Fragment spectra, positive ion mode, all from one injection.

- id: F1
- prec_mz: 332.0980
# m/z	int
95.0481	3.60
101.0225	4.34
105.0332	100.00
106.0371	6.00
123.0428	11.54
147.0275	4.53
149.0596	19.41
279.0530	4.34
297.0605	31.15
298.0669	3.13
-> Tentatively 2-benzoyloxy-3,4,5-trihydroxyhexanedioic acid, O=C(OC(C(=O)O)C(O)C(O)C(O)C(=O)O)c1ccccc1 (C13H14O9, [M+NH4]+). This scan alone may not settle the call. Eluted at 1.7 min.
Peak formulas, by exact mass: 297.0605 C13H13O8+ (H2O + NH3 lost); 149.0596 C9H9O2+; 105.0332 C7H5O+; 101.0225 C4H5O3+
Structure candidates for C13H14O9 [M+NH4]+, most likely first: 2-benzoyloxy-3,4,5-trihydroxyhexanedioic acid, O=C(OC(C(=O)O)C(O)C(O)C(O)C(=O)O)c1ccccc1, p=0.52; none of these, p=0.48

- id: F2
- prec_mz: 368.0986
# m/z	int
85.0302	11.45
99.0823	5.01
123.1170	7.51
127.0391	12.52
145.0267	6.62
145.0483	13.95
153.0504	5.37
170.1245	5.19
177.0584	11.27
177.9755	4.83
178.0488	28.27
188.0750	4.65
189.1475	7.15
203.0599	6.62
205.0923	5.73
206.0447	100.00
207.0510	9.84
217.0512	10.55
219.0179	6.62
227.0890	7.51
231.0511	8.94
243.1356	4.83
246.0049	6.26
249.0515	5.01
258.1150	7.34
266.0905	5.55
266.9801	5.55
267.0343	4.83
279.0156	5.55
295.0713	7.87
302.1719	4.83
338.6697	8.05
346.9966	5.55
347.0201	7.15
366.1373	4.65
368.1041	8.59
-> C16H18NO9+; most likely C16H17NO9 as [M+H]+. No structure assigned. This scan alone may not settle the call. Eluted at 1.4 min.
Peak formulas, by exact mass: 231.0511 C9H11O7+; 206.0447 C10H8NO4+; 177.0584 C13H7N+•; 127.0391 C6H7O3+

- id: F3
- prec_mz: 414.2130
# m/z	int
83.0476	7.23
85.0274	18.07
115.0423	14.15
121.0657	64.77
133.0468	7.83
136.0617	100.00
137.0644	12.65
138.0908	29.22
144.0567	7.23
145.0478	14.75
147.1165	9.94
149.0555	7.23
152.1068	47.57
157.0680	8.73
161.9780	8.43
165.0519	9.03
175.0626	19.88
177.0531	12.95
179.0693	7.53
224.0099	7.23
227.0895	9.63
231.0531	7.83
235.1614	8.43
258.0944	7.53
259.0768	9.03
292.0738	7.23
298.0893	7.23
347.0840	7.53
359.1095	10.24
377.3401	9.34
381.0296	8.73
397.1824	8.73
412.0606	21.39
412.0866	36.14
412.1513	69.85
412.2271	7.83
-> Small ions: 147.1165 C11H15+, 121.0657 C8H9O+. Eluted at 1.6 min.

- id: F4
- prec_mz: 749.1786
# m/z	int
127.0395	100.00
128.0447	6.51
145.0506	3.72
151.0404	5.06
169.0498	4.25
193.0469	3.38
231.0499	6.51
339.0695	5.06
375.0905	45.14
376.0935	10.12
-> Ion formula probably C30H37O22+. Another ion of the same compound would help confirm this. Eluted at 1.3 min.
Peak formulas, by exact mass: 231.0499 C9H11O7+; 169.0498 C8H9O4+; 127.0395 C6H7O3+

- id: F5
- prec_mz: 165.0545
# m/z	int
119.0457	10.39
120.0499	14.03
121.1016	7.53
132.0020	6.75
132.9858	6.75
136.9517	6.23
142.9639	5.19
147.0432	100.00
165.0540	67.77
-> Ion formula probably C9H9O3+. This scan alone may not settle the call. Eluted at 1.7 min.

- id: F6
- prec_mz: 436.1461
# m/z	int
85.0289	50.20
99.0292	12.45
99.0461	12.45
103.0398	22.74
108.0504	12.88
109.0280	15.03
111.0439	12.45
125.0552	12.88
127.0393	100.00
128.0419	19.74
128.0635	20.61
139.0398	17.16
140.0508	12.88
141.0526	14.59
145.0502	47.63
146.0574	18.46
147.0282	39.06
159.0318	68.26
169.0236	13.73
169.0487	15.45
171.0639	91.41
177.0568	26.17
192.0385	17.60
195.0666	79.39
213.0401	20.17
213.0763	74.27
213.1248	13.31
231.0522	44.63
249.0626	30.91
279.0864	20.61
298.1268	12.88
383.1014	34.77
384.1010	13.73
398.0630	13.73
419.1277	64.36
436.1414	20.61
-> Ion formula probably C17H26NO12+. Eluted at 1.6 min.
Peak formulas, by exact mass: 436.1414 C17H26NO12+ (precursor); 279.0864 C14H15O6+; 231.0522 C12H9NO4+•; 213.0763 C10H13O5+; 213.0401 C9H9O6+; 177.0568 C13H7N+•; 159.0318 C9H5NO2+•; 147.0282 C5H7O5+; 145.0502 C6H9O4+; 139.0398 C7H7O3+; 127.0393 C6H7O3+; 111.0439 C6H7O2+; 109.0280 C6H5O2+; 103.0398 C4H7O3+; 85.0289 C4H5O2+

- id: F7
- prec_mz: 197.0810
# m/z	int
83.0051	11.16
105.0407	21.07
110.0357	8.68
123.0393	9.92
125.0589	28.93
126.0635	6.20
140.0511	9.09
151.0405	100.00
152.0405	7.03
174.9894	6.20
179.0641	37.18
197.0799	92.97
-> Ion formula probably C10H13O4+. This scan alone may not settle the call. Some main peaks are unassigned, so the spectrum may be mixed. Eluted at 1.8 min.

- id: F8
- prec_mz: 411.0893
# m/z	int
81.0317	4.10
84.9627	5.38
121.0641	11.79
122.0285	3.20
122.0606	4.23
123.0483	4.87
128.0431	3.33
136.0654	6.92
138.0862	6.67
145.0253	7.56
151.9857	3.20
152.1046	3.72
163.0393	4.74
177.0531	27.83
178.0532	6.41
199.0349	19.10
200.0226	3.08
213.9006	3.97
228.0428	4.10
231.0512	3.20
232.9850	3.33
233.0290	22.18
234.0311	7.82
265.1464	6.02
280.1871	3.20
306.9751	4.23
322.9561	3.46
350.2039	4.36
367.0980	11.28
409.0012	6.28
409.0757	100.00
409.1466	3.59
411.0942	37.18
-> Mass differences fit CO2 to 367.0980. Ranked ion formulas (unconfirmed): C17H20ClN4O4S+ (score 0.09, explains 82%). Eluted at 1.6 min.

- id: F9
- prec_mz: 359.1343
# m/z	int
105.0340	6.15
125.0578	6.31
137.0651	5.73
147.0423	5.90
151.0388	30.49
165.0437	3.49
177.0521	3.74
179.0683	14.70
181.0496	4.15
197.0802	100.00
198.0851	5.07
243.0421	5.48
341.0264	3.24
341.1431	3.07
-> C16H23O9+; most likely C16H22O9 as [M+H]+. No structure assigned. This scan alone may not settle the call. Eluted at 1.8 min.
Peak formulas, by exact mass: 197.0802 C10H13O4+; 181.0496 C9H9O4+; 151.0388 C8H7O3+; 105.0340 C7H5O+

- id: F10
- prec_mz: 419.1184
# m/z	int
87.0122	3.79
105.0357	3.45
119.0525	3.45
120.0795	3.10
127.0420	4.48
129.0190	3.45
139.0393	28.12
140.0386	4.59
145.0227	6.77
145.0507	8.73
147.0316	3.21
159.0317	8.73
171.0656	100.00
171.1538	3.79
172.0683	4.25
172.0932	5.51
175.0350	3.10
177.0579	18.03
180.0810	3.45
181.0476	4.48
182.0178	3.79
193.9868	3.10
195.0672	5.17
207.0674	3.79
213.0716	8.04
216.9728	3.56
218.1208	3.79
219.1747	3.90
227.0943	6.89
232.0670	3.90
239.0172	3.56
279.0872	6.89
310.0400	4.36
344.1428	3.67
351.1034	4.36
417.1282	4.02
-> C17H23O12+; most likely C17H22O12 as [M+H]+. No structure assigned. Likely class: Organooxygen compounds. This scan alone may not settle the call. Eluted at 1.7 min.
Peak formulas, by exact mass: 279.0872 C14H15O6+; 171.0656 C8H11O4+; 145.0507 C6H9O4+; 139.0393 C7H7O3+
Structure candidates for C17H22O12 [M+H]+, most likely first: COc1cc(OC2OC(COC(=O)CC(=O)O)C(O)C(O)C2O)cc(OC)c1O (in silico), p=0.11; COc1cc(OC2OC(COC(=O)CC(=O)O)C(O)C(O)C2O)cc(O)c1OC (in silico), p=0.05; none of these, p=0.84

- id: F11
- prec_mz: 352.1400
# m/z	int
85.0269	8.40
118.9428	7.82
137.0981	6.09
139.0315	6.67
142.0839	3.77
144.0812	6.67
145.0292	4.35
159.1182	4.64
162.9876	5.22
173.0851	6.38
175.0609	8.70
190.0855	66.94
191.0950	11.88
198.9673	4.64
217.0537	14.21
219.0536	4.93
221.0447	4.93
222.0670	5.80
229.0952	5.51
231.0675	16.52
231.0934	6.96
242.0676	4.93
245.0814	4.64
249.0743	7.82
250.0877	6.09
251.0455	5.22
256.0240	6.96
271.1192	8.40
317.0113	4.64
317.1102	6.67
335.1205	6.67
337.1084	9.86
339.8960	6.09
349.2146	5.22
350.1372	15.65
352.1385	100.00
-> Ion formula C17H22NO7+; adduct and structure open. This scan alone may not settle the call. Eluted at 1.6 min.

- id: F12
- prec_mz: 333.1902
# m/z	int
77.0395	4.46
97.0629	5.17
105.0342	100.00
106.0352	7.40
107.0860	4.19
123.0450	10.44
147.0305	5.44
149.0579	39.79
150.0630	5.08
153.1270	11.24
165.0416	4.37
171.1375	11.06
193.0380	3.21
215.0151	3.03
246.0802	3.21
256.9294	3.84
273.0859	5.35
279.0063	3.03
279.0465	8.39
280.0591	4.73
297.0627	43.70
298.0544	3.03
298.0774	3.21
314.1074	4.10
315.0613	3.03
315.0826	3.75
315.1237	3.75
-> Mass differences fit C6H10O5 to 171.1375, C6H12O6 to 153.1270. Small ions: 123.0450 C7H7O2+. Eluted at 1.7 min.

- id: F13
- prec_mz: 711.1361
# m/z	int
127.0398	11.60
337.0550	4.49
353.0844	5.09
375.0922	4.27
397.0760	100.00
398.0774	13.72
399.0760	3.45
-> Ion formula probably C28H32NaO20+. Eluted at 1.3 min.
Peak formulas, by exact mass: 353.0844 C14H18NaO9+; 127.0398 C6H7O3+

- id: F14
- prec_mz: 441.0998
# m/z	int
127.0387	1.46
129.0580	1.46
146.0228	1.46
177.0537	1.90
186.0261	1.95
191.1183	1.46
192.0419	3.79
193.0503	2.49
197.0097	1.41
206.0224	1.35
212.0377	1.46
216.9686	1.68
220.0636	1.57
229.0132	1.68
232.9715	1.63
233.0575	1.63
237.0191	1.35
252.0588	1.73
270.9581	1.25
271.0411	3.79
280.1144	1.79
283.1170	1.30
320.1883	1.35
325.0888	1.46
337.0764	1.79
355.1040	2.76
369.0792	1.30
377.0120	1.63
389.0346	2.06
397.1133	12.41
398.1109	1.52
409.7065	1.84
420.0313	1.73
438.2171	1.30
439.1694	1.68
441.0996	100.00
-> Ion formula probably C17H22NaO12+. This scan alone may not settle the call. Eluted at 1.6 min.

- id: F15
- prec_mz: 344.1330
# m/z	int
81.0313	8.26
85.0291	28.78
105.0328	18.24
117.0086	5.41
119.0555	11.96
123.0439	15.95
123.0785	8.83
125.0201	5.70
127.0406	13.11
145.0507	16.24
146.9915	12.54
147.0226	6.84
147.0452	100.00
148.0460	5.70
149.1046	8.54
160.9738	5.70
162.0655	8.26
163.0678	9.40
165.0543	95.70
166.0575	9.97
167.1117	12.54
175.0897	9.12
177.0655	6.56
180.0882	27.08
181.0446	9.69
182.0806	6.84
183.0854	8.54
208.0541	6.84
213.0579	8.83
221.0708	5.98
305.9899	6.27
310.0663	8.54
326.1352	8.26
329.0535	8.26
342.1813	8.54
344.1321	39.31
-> C15H22NO8+; most likely C15H18O8 as [M+NH4]+. No structure assigned. This scan alone may not settle the call. Eluted at 1.7 min.
Peak formulas, by exact mass: 344.1321 C15H22NO8+ (precursor); 182.0806 C9H12NO3+; 165.0543 C9H9O3+; 147.0452 C9H7O2+; 145.0507 C6H9O4+; 123.0439 C7H7O2+; 105.0328 C7H5O+; 85.0291 C4H5O2+
Structure candidates for C15H18O8 [M+NH4]+, most likely first: Coumaroyl Hexoside, O=C(C=Cc1ccc(O)cc1)OC1OC(CO)C(O)C(O)C1O, p=0.04; O=C(O)C=Cc1ccccc1OC1OC(CO)C(O)C(O)C1O, p=0.03; O=C(C=Cc1ccccc1O)OC1OC(CO)C(O)C(O)C1O, p=0.03; none of these, p=0.90

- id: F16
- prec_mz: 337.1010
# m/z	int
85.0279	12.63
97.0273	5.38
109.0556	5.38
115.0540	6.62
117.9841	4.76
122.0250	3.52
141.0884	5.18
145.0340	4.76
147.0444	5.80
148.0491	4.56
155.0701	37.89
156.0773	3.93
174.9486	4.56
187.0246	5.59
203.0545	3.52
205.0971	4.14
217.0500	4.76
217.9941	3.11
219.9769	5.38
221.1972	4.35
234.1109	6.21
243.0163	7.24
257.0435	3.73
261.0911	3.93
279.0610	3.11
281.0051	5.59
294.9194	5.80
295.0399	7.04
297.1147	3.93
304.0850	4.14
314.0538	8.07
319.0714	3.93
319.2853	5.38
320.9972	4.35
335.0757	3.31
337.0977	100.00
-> Small ions: 115.0540 C9H7+, 85.0279 C4H5O2+. Eluted at 1.4 min.

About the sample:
Source: Citrus sinensis
MS platform: maXis 4G
Preparation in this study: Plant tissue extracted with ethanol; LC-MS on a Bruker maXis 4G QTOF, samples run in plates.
Hlb disease rating: 4
Strain: Valencia
Genotype: rootstock: Swingle
Health: Sick
Material: Budwood
Title: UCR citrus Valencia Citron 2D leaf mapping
